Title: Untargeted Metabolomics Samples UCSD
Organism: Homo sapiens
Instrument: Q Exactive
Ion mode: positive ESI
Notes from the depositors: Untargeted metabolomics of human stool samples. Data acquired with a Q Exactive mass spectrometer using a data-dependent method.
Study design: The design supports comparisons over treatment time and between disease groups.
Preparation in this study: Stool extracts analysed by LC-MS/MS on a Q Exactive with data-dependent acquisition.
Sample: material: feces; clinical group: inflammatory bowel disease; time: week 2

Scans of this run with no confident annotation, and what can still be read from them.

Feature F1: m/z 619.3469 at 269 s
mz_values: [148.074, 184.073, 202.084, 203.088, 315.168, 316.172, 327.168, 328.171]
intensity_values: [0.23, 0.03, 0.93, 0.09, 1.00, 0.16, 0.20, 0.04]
ion: ["C7H11NNaO+", null, "C10H13NNaO2+", null, "C16H24N2NaO3+", null, null, null]
[M+Na]+ of C33H48N4O6, probably Stercobilinogen, CCC1C(=O)NC(Cc2[nH]c(Cc3[nH]c(CC4NC(=O)C(C)C4CC)c(C)c3CCC(=O)O)c(CCC(=O)O)c2C)C1C.
Ranked candidates for C33H48N4O6 [M+Na]+: Stercobilinogen, CCC1C(=O)NC(Cc2[nH]c(Cc3[nH]c(CC4NC(=O)C(C)C4CC)c(C)c3CCC(=O)O)c(CCC(=O)O)c2C)C1C 77%; something else 23%

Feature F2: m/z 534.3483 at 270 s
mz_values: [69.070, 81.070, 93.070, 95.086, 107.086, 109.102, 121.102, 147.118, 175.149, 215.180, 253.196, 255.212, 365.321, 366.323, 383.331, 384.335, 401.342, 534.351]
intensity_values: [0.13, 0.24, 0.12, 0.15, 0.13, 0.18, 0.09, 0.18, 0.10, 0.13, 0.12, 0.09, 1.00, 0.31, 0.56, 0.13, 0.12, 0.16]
Ion formula probably C27H52NO7S+. This scan alone may not settle the call.

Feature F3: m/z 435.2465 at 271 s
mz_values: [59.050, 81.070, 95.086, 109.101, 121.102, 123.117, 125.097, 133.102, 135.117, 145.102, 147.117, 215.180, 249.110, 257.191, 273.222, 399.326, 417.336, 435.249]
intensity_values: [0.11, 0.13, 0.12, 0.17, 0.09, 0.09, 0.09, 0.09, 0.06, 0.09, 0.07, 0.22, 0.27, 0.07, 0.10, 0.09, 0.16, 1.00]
Small ions: 147.117 C11H15+, 145.102 C11H13+, 135.117 C10H15+, 133.102 C10H13+, 125.097 C8H13O+, 123.117 C9H15+, 121.102 C9H13+, 109.101 C8H13+, 95.086 C7H11+, 81.070 C6H9+, 59.050 C3H7O+.

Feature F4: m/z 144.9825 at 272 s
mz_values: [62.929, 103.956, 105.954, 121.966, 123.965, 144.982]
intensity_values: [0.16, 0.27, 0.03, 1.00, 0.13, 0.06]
Likely inorganic or metal-containing ion.

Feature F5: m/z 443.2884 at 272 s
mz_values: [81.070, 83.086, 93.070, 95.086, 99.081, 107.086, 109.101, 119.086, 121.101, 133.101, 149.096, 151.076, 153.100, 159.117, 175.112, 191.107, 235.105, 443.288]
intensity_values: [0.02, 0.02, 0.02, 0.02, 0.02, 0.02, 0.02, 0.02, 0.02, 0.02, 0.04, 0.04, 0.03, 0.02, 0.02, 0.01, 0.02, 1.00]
ion: ["C6H9+", "C6H11+", "C7H9+", "C7H11+", "C6H11O+", "C8H11+", "C8H13+", "C9H11+", "C9H13+", "C10H13+", "C10H13O+", "C9H11O2+", "C6H14N2NaO+", "C12H15+", "C12H15O+", "C12H15O2+", "C10H16N2NaO3+", "C24H40N2NaO4+ (precursor)"]
Ion C24H40N2NaO4+, likely [M+Na]+ of C24H40N2O4; structure open. Another ion of the same compound would help confirm this.

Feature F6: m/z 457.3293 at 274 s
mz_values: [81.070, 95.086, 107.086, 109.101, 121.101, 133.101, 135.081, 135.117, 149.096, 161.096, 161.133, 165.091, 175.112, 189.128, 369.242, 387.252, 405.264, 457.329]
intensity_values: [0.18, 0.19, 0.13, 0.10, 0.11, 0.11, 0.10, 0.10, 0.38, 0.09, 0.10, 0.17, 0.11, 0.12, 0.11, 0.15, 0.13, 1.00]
ion: ["C6H9+", "C7H11+", "C8H11+", "C8H13+", "C9H13+", "C10H13+", "C9H11O+", "C10H15+", "C10H13O+", "C11H13O+", "C12H17+", "C10H13O2+", "C12H15O+", "C13H17O+", null, "C22H36NaO4+ (loss of C5H10)", null, "C27H46NaO4+ (precursor)"]
Ion formula probably C27H46NaO4+. Another ion of the same compound would help confirm this.

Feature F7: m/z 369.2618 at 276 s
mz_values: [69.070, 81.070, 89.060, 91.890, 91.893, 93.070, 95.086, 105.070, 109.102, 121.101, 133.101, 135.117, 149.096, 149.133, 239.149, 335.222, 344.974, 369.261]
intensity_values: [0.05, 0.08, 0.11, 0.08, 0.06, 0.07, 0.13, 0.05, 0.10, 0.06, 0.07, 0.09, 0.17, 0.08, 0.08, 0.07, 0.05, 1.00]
Small ions: 149.133 C11H17+, 149.096 C10H13O+, 135.117 C10H15+, 133.101 C10H13+, 121.101 C9H13+, 109.102 C8H13+, 105.070 C8H9+, 95.086 C7H11+, 93.070 C7H9+, 89.060 C4H9O2+, 81.070 C6H9+, 69.070 C5H9+.

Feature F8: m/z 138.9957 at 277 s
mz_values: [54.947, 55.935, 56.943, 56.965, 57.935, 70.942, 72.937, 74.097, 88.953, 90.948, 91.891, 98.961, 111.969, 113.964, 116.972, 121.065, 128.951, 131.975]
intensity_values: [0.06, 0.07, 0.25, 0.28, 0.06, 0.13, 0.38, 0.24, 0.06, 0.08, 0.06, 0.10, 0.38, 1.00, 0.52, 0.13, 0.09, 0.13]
Likely inorganic or metal-containing ion.

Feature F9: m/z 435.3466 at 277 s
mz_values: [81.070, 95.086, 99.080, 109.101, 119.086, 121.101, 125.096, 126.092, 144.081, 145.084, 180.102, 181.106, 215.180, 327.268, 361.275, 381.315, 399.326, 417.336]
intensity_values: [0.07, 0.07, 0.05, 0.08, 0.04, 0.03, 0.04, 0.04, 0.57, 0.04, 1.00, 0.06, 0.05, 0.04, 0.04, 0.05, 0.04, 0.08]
Ion formula probably C27H47O4+. Much of the strong signal is not assigned to this ion.

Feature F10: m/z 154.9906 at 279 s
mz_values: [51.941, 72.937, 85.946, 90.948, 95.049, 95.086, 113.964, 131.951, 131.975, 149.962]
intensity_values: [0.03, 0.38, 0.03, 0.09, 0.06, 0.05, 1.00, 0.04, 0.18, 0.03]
Likely inorganic or metal-containing ion.

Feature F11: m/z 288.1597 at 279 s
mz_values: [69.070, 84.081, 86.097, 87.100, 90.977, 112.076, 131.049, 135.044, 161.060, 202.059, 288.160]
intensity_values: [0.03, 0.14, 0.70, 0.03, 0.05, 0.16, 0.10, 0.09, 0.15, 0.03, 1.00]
ion: ["C5H9+", "C5H10N+", "C5H12N+", null, null, "C6H10NO+ (loss of C11H12O2)", "C9H7O+ (loss of C8H15NO2)", "C8H7O2+ (loss of C9H15NO)", "C10H9O2+ (loss of C7H13NO)", null, "C17H22NO3+ (precursor)"]
[M+H]+ of C17H21NO3; a weak lead is Piperanine, O=C(C=CCCc1ccc2c(c1)OCO2)N1CCCCC1 or something close to it. Class: Benzodioxoles.

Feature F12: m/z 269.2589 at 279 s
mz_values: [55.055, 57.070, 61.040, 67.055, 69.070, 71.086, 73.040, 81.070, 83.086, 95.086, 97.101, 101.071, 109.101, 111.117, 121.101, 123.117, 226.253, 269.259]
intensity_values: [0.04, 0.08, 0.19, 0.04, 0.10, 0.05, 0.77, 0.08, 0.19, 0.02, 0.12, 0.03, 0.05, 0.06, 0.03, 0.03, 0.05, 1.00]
ion: ["C4H7+", "C4H9+", null, "C5H7+", "C5H9+", "C5H11+ (loss of C11H22N2O)", "C2H5N2O+ (loss of C14H28)", "C6H9+ (loss of C10H24N2O)", "C6H11+ (loss of C10H22N2O)", null, "C7H13+ (loss of C9H20N2O)", null, "C8H13+ (loss of C8H20N2O)", "C8H15+ (loss of C8H18N2O)", null, null, "C15H32N+ (loss of HNCO)", "C16H33N2O+ (precursor)"]
Ion C16H33N2O+, likely [M+H]+ of C16H32N2O; structure open.

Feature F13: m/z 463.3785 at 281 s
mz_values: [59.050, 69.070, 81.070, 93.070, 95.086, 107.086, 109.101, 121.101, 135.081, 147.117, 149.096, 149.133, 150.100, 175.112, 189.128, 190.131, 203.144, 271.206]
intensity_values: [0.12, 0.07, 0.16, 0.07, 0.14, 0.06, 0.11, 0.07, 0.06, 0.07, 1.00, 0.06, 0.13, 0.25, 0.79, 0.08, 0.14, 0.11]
ion: ["C3H7O+", "C5H9+", "C6H9+", "C7H9+", "C7H11+", "C8H11+", "C8H13+", "C9H13+", "C9H11O+", "C11H15+", "C10H13O+", "C11H17+", null, "C12H15O+", "C13H17O+", null, "C14H19O+", null]
Ion C29H51O4+, likely [M+H]+ of C29H50O4; structure open.

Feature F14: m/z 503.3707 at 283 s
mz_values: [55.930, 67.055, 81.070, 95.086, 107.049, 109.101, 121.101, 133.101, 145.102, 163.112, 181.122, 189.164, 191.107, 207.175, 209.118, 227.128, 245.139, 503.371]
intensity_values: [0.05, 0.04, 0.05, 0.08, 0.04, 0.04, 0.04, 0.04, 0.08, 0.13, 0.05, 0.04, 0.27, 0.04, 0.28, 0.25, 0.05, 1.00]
ion: [null, "C5H7+", "C6H9+", "C7H11+", "C7H7O+", "C8H13+", "C9H13+", "C10H13+", "C11H13+", "C11H15O+", "C11H17O2+", "C14H21+", "C12H15O2+", "C14H23O+", "C12H17O3+", "C12H19O4+", "C12H21O5+", "C29H52NaO5+ (precursor)"]
Ion formula probably C29H52NaO5+. Another ion of the same compound would help confirm this.

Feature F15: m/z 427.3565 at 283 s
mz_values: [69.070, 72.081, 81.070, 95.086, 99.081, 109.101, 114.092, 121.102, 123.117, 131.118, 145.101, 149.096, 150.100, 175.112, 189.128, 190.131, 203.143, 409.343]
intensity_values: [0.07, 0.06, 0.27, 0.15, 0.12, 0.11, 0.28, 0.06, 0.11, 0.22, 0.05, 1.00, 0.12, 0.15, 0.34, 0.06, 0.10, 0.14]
ion: ["C5H9+", null, "C6H9+", "C7H11+", "C6H11O+", "C8H13+", null, "C9H13+", "C9H15+", null, "C11H13+", "C10H13O+", null, "C12H15O+", "C13H17O+", null, "C14H19O+", null]
Ion C29H47O2+, likely [M+H]+ of C29H46O2; structure open. Class: Prenol lipids.
Ranked candidates for C29H46O2 [M+H]+: CC(C)=CCCC(C)=CCCC(C)CCCC1(C)CCc2c(C)c(O)c(C)c(C)c2O1 14%; CC(=CCCC1(C)CCc2c(C)cc(C)c(C)c2O1)CCC=C(C)CCCC(C)CO (in silico) 9%; something else 77%

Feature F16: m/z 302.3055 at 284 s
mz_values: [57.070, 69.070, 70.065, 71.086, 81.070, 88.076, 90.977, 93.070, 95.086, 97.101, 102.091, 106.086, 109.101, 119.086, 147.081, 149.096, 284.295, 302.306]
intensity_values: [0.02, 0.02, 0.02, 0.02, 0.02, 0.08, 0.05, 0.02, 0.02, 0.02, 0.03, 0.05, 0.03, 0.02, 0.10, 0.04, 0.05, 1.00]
ion: ["C4H9+", "C5H9+", null, "C5H11+", "C6H9+", null, null, "C7H9+", "C7H11+", "C7H13+", null, null, "C8H13+ (loss of C10H27NO2)", null, null, null, "C18H38NO+ (loss of H2O)", "C18H40NO2+ (precursor)"]
Ion formula C18H40NO2+; adduct and structure open.

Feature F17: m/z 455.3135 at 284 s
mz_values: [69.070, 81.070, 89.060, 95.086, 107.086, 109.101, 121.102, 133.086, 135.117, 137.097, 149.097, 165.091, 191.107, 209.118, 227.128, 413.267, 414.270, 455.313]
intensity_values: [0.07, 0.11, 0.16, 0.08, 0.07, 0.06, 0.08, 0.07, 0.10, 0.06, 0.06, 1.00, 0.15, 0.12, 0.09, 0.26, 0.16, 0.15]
Neutral losses: C3H6 to 413.267. Small ions: 149.097 C10H13O+, 137.097 C9H13O+, 135.117 C10H15+, 133.086 C6H13O3+, 121.102 C9H13+, 109.101 C8H13+, 107.086 C8H11+, 95.086 C7H11+, 89.060 C4H9O2+, 81.070 C6H9+, 69.070 C5H9+. Candidate ion formulas, none certain: C22H48O7P+ (94% of fragment height).

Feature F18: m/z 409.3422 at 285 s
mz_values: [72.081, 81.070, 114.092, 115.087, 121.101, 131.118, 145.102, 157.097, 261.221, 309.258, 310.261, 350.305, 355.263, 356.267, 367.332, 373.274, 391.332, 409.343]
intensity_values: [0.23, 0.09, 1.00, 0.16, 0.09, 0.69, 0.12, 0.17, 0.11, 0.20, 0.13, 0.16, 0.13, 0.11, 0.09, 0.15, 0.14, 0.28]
ion: ["C4H10N+", "C6H9+", "C6H12NO+", "C5H11N2O+", "C9H13+", "C6H15N2O+", "C11H13+", "C7H13N2O2+", "C18H29O+ (loss of C6H16N2O2)", "C23H33+ (loss of CH12N2O3)", null, "C22H40NO2+ (loss of C2H5NO)", null, null, "C22H43N2O2+ (loss of C2H2O)", null, "C24H43N2O2+ (loss of H2O)", "C24H45N2O3+ (precursor)"]
Ion formula probably C24H45N2O3+. This scan alone may not settle the call.

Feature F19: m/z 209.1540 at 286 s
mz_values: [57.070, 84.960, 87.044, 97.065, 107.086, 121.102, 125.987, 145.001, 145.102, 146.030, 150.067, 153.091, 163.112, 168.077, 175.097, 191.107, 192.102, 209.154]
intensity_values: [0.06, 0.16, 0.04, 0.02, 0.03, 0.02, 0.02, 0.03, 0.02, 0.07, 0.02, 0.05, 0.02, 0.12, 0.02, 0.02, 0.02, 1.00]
Ion formula probably C13H21O2+. The call may need more than this one scan.

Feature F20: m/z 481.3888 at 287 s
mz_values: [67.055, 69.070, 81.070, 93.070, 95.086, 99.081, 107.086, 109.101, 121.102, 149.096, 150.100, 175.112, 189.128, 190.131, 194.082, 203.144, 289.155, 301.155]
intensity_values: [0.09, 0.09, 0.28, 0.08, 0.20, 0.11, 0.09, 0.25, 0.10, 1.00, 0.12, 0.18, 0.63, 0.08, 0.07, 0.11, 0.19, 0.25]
ion: ["C5H7+", "C5H9+", "C6H9+", "C7H9+", "C7H11+", "C6H11O+", "C8H11+", "C8H13+", "C9H13+", "C10H13O+", null, "C12H15O+", "C13H17O+", null, null, "C14H19O+", null, null]
Ion formula probably C29H53O5+. This scan alone may not settle the call.

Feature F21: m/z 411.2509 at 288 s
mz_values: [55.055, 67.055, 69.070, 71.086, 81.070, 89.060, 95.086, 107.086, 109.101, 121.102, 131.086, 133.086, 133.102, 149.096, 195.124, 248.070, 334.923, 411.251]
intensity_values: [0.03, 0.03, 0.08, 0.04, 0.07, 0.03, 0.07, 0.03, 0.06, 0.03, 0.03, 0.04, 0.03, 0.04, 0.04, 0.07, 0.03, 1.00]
ion: ["C4H7+", "C5H7+", "C5H9+", "C5H11+", "C6H9+", null, "C7H11+", "C8H11+", "C8H13+", "C9H13+", "C10H11+", null, "C10H13+", "C10H13O+", null, null, null, "C24H36NaO4+ (precursor)"]
Ion formula probably C24H36NaO4+.

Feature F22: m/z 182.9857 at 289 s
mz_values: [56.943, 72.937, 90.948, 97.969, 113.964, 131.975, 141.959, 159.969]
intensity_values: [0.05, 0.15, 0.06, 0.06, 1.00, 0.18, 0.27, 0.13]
Likely inorganic or metal-containing ion.

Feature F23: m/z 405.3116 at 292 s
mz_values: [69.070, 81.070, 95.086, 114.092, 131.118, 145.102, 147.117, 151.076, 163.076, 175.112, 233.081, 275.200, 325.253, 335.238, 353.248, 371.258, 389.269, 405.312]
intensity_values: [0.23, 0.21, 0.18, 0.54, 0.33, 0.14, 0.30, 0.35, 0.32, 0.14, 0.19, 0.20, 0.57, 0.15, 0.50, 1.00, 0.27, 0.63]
ion: ["C5H9+", "C6H9+", "C7H11+", "C6H12NO+", "C6H15N2O+", "C11H13+", "C11H15+", "C9H11O2+", "C10H11O2+", "C12H15O+", null, "C18H27O2+ (loss of C6H14N2O)", "C23H33O+ (loss of CH8N2O2)", null, null, null, null, "C24H41N2O3+ (precursor)"]
Ion C24H41N2O3+, likely [M+H]+ of C24H40N2O3; structure open. This scan alone may not settle the call.

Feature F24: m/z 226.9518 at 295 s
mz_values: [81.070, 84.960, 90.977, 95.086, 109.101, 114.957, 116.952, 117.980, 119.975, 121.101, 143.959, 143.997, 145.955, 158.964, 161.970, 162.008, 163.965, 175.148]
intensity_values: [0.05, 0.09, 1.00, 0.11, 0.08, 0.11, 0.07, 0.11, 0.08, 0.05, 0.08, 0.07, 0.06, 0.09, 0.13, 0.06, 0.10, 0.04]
Likely inorganic or metal-containing ion.

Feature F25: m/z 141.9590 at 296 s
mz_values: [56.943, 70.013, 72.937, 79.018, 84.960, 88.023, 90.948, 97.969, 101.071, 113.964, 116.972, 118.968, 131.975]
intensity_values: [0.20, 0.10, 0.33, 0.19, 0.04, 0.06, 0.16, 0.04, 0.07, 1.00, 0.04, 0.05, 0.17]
Likely inorganic or metal-containing ion.
